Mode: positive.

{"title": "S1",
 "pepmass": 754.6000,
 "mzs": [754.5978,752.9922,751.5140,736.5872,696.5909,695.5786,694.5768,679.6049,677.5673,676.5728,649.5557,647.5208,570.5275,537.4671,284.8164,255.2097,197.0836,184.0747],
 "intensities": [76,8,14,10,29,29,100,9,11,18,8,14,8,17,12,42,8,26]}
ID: Tentative composition C47H80NO6+. Retention time: 603 s.
Fragment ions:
184.0747: C12H10NO+
255.2097: C19H27+
537.4671: C37H61O2+
570.5275: C38H68NO2+
647.5208: C40H71O6+
649.5557: C44H73O3+
676.5728: C45H74NO3+
677.5673: C42H77O6+
679.6049: C46H79O3+
694.5768: C45H76NO4+
696.5909: C45H78NO4+
736.5872: C47H78NO5+
754.5978: C47H80NO6+ precursor

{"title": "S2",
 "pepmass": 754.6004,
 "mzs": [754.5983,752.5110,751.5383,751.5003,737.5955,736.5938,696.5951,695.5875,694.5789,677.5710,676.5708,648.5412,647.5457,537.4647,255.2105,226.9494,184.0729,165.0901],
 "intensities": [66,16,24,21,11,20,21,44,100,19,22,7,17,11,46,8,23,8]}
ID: Tentative composition C47H80NO6+. Retention time: 553 s.
Fragment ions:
165.0901: C10H13O2+
255.2105: C19H27+
537.4647: C37H61O2+
647.5457: C44H71O3+
648.5412: C43H70NO3+
676.5708: C45H74NO3+
677.5710: C42H77O6+
694.5789: C45H76NO4+
696.5951: C45H78NO4+
736.5938: C47H78NO5+
754.5983: C47H80NO6+ precursor

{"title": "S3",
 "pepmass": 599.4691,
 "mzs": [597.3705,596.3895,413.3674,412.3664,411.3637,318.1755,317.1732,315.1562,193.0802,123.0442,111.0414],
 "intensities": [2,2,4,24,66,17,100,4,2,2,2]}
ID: Ion C38H63O5+, likely [M+H]+ of C38H62O5; structure open. Retention time: 643 s.
Fragment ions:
317.1732: C19H25O4+
411.3637: C29H47O+
Ranked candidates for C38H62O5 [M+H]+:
CCC(CCC(C)C1CCC2C3C(=O)C=C4CC(OC(=O)CCCCCCCC(=O)O)CCC4(C)C3CCC12C)C(C)C (in silico) (15%)
not listed (85%)

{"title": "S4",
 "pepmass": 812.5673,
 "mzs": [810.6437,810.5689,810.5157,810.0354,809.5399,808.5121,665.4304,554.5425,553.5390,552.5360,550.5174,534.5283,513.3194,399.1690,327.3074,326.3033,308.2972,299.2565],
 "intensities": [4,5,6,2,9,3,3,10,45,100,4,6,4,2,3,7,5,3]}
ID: Ion C41H83NO12P+, likely [M+H]+ of C41H82NO12P; structure open. Retention time: 558 s.
Fragment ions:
308.2972: C20H38NO+
326.3033: C20H40NO2+
513.3194: C24H50O9P+
534.5283: C35H68NO2+
552.5360: C35H70NO3+

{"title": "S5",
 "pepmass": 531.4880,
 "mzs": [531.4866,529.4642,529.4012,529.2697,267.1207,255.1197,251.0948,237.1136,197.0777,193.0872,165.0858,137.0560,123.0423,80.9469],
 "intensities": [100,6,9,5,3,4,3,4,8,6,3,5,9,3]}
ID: Ion formula C32H64N2NaO2+; adduct and structure open. Another ion of the same compound would help confirm this. Retention time: 675 s.

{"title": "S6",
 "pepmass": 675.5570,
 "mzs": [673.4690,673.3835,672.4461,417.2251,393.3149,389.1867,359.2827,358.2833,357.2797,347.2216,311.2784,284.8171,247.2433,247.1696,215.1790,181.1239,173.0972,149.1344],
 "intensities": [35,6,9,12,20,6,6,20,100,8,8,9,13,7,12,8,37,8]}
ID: Tentative composition C42H75O6+. Retention time: 625 s.
Fragment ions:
149.1344: C11H17+
173.0972: C12H13O+
181.1239: C11H17O2+
215.1790: C16H23+
247.1696: C16H23O2+
247.2433: C18H31+
347.2216: C21H31O4+
357.2797: C24H37O2+

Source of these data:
Source: Homo sapiens
Acquired on: maXis
Preparation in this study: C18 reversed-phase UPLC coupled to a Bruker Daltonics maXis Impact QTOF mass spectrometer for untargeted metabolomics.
Method: C18 RP-UPLC, Bruker maXis Impact
Title: ONR Fecal match - ONR Plasma match
MassIVE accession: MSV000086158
